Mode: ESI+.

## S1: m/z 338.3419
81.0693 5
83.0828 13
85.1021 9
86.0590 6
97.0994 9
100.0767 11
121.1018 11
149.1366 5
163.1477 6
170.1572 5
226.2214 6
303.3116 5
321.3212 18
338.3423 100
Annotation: Ion formula probably C22H44NO+. It comes off at 8.4 min.

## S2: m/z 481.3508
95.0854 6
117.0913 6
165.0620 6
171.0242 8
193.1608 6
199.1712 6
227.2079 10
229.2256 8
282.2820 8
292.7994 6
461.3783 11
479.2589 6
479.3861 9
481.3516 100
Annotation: Ion formula probably C26H50NaO6+. Another ion of the same compound would help confirm this. It comes off at 8.4 min.

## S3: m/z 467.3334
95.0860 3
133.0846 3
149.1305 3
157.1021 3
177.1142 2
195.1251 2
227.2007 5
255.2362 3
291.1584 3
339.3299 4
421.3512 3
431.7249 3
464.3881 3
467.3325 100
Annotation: Ion formula probably C25H48NaO6+. Another ion of the same compound would help confirm this. It comes off at 8.5 min.

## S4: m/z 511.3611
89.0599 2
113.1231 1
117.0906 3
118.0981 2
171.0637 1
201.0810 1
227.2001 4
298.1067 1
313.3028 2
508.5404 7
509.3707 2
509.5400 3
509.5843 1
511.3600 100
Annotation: Ion formula probably C27H52NaO7+. Another ion of the same compound would help confirm this. It comes off at 8.5 min.

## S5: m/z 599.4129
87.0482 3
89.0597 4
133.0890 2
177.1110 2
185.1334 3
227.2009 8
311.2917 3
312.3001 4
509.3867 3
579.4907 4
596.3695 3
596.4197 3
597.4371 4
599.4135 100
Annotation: Ion formula probably C33H59O9+. A better scan would help confirm this. It comes off at 8.5 min.

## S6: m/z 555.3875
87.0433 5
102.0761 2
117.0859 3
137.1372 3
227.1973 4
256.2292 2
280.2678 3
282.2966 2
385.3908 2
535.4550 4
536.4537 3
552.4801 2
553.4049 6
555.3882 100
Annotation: Small ions: 87.0433 C4H7O2+. No confident formula. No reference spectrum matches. It comes off at 8.5 min.

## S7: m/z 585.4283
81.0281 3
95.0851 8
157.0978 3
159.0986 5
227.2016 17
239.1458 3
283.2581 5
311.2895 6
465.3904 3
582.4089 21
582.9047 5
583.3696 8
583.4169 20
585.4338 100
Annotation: Small ions: 95.0851 C7H11+. No confident formula. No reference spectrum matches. It comes off at 8.5 min.

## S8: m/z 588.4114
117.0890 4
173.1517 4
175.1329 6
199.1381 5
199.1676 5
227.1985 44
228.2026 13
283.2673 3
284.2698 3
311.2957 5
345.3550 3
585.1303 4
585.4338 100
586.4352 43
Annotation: Ion formula probably C31H58NO9+. A better scan would help confirm this. Much of the strong signal is not assigned to this ion. It comes off at 8.6 min.

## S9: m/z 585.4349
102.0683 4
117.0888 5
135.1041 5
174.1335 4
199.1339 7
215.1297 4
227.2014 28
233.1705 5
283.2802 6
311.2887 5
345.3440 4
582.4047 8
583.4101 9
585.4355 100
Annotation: Ion formula probably C31H62NaO8+. A better scan would help confirm this. It comes off at 8.6 min.

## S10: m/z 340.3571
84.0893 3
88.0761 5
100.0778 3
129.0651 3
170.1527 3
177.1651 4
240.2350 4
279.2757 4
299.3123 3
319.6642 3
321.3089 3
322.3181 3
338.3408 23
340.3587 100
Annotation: Ion formula probably C22H46NO+. It comes off at 8.6 min.

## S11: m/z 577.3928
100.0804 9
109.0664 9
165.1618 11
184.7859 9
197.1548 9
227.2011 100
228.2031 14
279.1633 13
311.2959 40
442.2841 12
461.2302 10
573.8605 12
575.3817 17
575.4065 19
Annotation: Ion formula probably C30H57O10+. A better scan would help confirm this. It comes off at 8.6 min.

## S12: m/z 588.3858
87.0423 4
89.0617 4
175.1377 3
199.1657 6
227.2008 100 C14H27O2+
228.2046 13
256.2374 4
311.3008 5
405.3730 3
417.3330 3
585.4349 30
585.9070 11
586.4335 7
588.3855 51 C34H54NO7+ (precursor)
Annotation: Ion formula probably C34H54NO7+. A better scan would help confirm this. (p = 0.67). It comes off at 8.6 min.
Structure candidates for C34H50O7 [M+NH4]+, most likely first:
- carbenoxolone, CC1(C(=O)O)CCC2(C)CCC3(C)C(=CC(=O)C4C5(C)CCC(OC(=O)CCC(=O)O)C(C)(C)C5CCC43C)C2C1 0.22
- other 0.78

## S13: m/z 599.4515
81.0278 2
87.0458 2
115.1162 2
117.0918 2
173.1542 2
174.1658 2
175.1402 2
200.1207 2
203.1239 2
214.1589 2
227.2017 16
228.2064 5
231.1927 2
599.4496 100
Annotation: Ion formula probably C32H64NaO8+. Another ion of the same compound would help confirm this. It comes off at 8.6 min.

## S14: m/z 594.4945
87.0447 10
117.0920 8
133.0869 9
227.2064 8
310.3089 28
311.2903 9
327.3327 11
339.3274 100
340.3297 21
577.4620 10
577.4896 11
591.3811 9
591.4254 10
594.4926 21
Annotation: Ion formula probably C32H68NO8+. Another ion of the same compound would help confirm this. It comes off at 8.6 min.

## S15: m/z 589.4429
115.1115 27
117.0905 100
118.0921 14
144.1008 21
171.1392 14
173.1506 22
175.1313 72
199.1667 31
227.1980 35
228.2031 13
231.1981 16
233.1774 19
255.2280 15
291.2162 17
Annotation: Ion formula probably C36H61O6+. A better scan would help confirm this. It comes off at 8.7 min.

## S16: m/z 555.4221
85.1003 1 C6H13+
137.1382 2
199.1637 2
227.2014 15 C14H27O2+
228.2059 2
229.2028 1
282.2844 1
329.1949 1
331.1824 1
385.7466 1
466.1847 2
471.4012 1 C28H55O5+ (C2H5NaO2 lost)
553.4003 1
555.4228 100 C30H60NaO7+ (precursor)
Annotation: Ion formula probably C30H60NaO7+. A better scan would help confirm this. (p = 0.73). It comes off at 8.7 min.

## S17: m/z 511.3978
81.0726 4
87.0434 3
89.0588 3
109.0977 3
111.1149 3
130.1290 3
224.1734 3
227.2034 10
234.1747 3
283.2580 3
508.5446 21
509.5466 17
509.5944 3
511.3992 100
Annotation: Ion formula probably C28H56NaO6+. A better scan would help confirm this. It comes off at 8.7 min.

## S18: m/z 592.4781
115.1115 17 C7H15O+
117.0903 26 C6H13O2+
171.1382 12 C10H19O2+
173.1519 10
175.1326 23 C9H19O3+
199.1677 100 C12H23O2+
200.1737 14
227.2004 96 C14H27O2+
228.2032 13
310.3072 17
311.2957 21 C20H39O2+
339.3272 35 C22H43O2+
340.3314 13
592.4806 60 C32H66NO8+ (precursor)
Annotation: Ion formula probably C32H66NO8+. Another ion of the same compound would help confirm this. (p = 0.77). It comes off at 8.7 min.

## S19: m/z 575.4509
86.0593 6
117.0896 6
144.1045 6
171.1387 9
175.1302 6
199.1695 98 C12H23O2+
200.1713 16
227.2011 100 C14H27O2+
228.2036 17
255.2327 11 C16H31O2+
311.3004 11
339.3268 32 C22H43O2+
340.3268 9
573.3694 7
Annotation: Ion formula probably C32H63O8+. A better scan would help confirm this. (p = 0.82). It comes off at 8.7 min.

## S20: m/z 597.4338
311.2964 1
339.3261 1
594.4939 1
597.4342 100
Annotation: Ion formula probably C32H62NaO8+. Another ion of the same compound would help confirm this. It comes off at 8.7 min.

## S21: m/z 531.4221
87.0439 26 C4H7O2+
117.0919 37
137.1072 16
175.1301 45
199.1699 100 C12H23O2+
201.1761 14
227.2006 93 C14H27O2+
228.2015 25
233.1784 26
255.2287 16
279.1829 13
311.2923 43 C20H39O2+
349.2586 16 C18H37O6+
522.3575 13
Annotation: Ion formula probably C30H59O7+. A better scan would help confirm this. (p = 0.82). It comes off at 8.8 min.

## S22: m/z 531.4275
117.0895 17
166.1342 11
171.1376 38 C10H19O2+
175.1326 14 C9H19O3+
186.1267 10
199.1691 91 C12H23O2+
200.1727 17
201.1803 11
227.2007 100 C14H27O2+
228.2018 28
233.1738 12 C12H25O4+
255.2327 31 C16H31O2+
311.2893 10
529.3336 13
Annotation: Composition C30H59O7+; not identified further. A better scan would help confirm this. (p = 0.94). It comes off at 8.8 min.
Structure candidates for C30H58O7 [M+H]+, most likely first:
- CCCCCCCCC(=O)OCC(C)OCC(C)OCC(C)OCC(C)OC(=O)CCCCCCCC 0.07
- CC(C)CCCCCC(=O)OCC(C)OCC(C)OCC(C)OCC(C)OC(=O)CCCCCC(C)C 0.04
- other 0.89

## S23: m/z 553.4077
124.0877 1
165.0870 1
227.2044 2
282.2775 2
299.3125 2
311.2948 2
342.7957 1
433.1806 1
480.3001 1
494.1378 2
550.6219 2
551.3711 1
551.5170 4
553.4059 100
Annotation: Ion formula probably C30H58NaO7+. A better scan would help confirm this. It comes off at 8.8 min.

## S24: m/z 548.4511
141.0861 11
166.1305 9
171.1288 10
175.1317 41 C9H19O3+
199.1682 31 C12H23O2+
227.1993 100 C14H27O2+
228.2036 19
255.2354 26
270.8019 11
311.3008 38
427.7964 11
545.3699 17
546.5021 20
548.4470 13 C30H62NO7+ (precursor)
Annotation: Ion formula probably C30H62NO7+. (p = 0.76). It comes off at 8.8 min.

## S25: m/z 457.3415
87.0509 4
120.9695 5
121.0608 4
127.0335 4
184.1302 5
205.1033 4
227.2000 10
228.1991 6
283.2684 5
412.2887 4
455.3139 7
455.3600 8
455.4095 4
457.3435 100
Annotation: Ion formula probably C24H51NaO4P+. A better scan would help confirm this. It comes off at 8.8 min.

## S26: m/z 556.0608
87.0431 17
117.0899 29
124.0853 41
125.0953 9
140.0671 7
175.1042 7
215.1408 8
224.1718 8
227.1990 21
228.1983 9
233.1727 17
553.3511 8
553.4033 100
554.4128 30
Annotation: Small ions: 87.0431 C4H7O2+. No confident formula. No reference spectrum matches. It comes off at 8.8 min.

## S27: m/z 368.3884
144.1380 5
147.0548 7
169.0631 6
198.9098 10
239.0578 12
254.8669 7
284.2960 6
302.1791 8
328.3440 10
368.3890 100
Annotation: Ion formula probably C24H50NO+. A better scan would help confirm this. It comes off at 8.9 min.

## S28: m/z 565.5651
175.1300 4
186.1242 3
281.2958 10 C18H37N2+
282.2782 68 C18H36NO+
283.2812 14
299.3032 10
300.3080 4
309.3216 19
310.3103 67 C20H40NO+
311.3149 20
312.3227 4
327.3343 15 C20H43N2O+
562.3325 4
565.5660 100 C36H73N2O2+ (precursor)
Annotation: C36H73N2O2+; most likely C36H72N2O2 as [M+H]+. No structure assigned. A better scan would help confirm this. (p = 0.75). It comes off at 8.9 min.
Structure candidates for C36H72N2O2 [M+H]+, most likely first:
- N-[2-(hexadecanoylamino)ethyl]octadecanamide, CCCCCCCCCCCCCCCCCC(=O)NCCNC(=O)CCCCCCCCCCCCCCC 0.23
- N-[4-(hexadecanoylamino)butyl]hexadecanamide, CCCCCCCCCCCCCCCC(=O)NCCCCNC(=O)CCCCCCCCCCCCCCC 0.08
- other 0.69

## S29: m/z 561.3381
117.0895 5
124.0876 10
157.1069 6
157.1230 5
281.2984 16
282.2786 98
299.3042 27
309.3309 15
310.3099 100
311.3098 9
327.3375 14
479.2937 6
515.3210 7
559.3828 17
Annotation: Tentative formulas, best first: C27H49N2O10+, score 0.18. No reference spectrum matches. It comes off at 9.0 min.

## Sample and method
Organism: Homo sapiens
MS platform: maXis impact HD
Preparation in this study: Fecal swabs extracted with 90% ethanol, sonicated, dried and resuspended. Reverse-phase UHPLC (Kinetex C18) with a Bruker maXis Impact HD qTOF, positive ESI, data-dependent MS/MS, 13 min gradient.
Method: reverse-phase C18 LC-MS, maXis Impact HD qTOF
Extract: 90% ethanol-water
Material: stool (fecal swab)
Dataset: American Gut Phase 1 - Metabolomics
MassIVE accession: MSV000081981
